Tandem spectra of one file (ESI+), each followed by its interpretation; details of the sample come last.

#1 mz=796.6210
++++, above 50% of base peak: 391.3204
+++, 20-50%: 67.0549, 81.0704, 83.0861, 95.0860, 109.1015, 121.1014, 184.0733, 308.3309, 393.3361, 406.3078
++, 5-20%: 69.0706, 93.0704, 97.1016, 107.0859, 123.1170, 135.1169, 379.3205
Tentative composition C46H87NO7P+. Likely class: Glycerophospholipids. Confidence 0.88. tR 25.6 min.
Peak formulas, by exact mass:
- 67.0549 = C5H7+
- 69.0706 = C5H9+
- 81.0704 = C6H9+
- 83.0861 = C6H11+
- 93.0704 = C7H9+
- 95.0860 = C7H11+
- 97.1016 = C7H13+
- 107.0859 = C8H11+
- 109.1015 = C8H13+
- 121.1014 = C9H13+
- 123.1170 = C9H15+
- 135.1169 = C10H15+
- 184.0733 = C5H15NO4P+
- 308.3309 = C21H42N+
- 379.3205 = C24H43O3+
- 391.3204 = C25H43O3+
- 393.3361 = C25H45O3+
- 406.3078 = C21H45NO4P+

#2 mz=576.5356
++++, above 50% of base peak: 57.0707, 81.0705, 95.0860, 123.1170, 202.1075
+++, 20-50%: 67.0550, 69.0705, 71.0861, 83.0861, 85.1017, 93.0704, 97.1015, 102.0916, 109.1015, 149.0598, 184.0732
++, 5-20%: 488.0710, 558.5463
Low-mass fragments fit 123.1170 C9H15+, 109.1015 C8H13+, 102.0916 C5H12NO+, 97.1015 C7H13+, 95.0860 C7H11+, 93.0704 C7H9+, 85.1017 C6H13+, 83.0861 C6H11+, 81.0705 C6H9+, 71.0861 C5H11+, 69.0705 C5H9+, 67.0550 C5H7+, 57.0707 C4H9+. tR 25.7 min.

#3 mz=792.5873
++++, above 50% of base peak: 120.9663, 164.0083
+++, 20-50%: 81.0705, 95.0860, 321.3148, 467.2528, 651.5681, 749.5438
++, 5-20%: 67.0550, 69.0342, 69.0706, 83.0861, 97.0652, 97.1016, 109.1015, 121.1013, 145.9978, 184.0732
Tentative composition C44H84NNaO7P+. Confidence 0.56. tR 25.6 min.
Peak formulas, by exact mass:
- 67.0550 = C5H7+
- 69.0342 = C4H5O+
- 69.0706 = C5H9+
- 81.0705 = C6H9+
- 83.0861 = C6H11+
- 95.0860 = C7H11+
- 97.0652 = C6H9O+
- 97.1016 = C7H13+
- 109.1015 = C8H13+
- 121.1013 = C9H13+
- 145.9978 = C2H6NNaO3P+
- 164.0083 = C2H8NNaO4P+
- 321.3148 = C20H42NaO+
- 651.5681 = C42H76NaO3+ (loss of C2H8NO4P)

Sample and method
Organism listed for the study: Bathymodiolus antarcticus|1684310
MS platform: Q Exactive
Preparation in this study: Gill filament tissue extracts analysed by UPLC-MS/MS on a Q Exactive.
This injection: material: gill filament
Data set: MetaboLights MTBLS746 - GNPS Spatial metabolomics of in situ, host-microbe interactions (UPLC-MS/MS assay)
Keywords: GNPS Metabolomics MetaboLights
